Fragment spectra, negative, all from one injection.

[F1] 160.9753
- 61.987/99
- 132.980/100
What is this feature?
Reads as inorganic or metal-containing ion. A better scan would help confirm this. (p = 0.78) The spectrum may be mixed. Observed at 451 s. CE 40.

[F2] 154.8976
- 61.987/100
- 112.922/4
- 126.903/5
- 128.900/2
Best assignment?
Reads as inorganic or metal-containing ion. (p = 0.80) The spectrum may be mixed. Observed at 451 s. CE 40.

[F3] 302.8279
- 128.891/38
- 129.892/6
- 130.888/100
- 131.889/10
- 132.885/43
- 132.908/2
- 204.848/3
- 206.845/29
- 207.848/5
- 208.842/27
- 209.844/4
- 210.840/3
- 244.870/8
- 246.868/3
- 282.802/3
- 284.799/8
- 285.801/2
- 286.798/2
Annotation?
Reads as inorganic or metal-containing ion. (p = 0.80) The spectrum may be mixed. Observed at 451 s. CE 40.

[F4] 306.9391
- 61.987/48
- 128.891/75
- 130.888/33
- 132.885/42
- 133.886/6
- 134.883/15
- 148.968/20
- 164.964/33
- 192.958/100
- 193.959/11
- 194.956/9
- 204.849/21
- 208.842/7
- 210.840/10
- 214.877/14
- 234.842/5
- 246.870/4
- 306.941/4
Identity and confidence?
Reads as inorganic or metal-containing ion. (p = 0.80) The spectrum may be mixed. Observed at 453 s. CE 40.

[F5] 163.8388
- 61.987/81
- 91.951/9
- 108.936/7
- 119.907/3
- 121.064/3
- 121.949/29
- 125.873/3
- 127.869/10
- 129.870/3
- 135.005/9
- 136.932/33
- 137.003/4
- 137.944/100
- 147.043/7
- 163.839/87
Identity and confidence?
Reads as inorganic or metal-containing ion. (p = 0.80). Observed at 454 s. CE 40.

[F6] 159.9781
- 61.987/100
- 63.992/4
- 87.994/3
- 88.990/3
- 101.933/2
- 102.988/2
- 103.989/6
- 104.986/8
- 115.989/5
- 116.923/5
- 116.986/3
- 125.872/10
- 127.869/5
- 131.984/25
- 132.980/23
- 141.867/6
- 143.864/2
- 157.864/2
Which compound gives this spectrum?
Reads as inorganic or metal-containing ion. (p = 0.80) The spectrum may be mixed. Observed at 458 s. CE 40.

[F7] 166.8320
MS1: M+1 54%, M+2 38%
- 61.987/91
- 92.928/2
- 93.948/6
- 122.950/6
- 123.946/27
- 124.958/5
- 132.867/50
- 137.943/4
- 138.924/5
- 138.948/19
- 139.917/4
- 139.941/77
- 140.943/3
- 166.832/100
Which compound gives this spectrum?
Reads as inorganic or metal-containing ion. (p = 0.80). Observed at 458 s. CE 40.

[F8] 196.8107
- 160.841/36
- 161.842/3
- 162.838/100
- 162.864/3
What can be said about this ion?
Reads as inorganic or metal-containing ion. (p = 0.80). Observed at 460 s. CE 40.

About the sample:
Sample origin: Homo sapiens
MS platform: Thermo Q Exactive HF-X Orbitrap
Preparation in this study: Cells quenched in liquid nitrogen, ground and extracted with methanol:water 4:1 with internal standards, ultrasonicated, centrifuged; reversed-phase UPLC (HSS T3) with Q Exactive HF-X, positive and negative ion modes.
Sample: strain: SNU-668 Erastin-resistant; material: gastric cancer cells; genotype: non-targeting control shRNA; method: negative ion mode; sample source: NC4
Data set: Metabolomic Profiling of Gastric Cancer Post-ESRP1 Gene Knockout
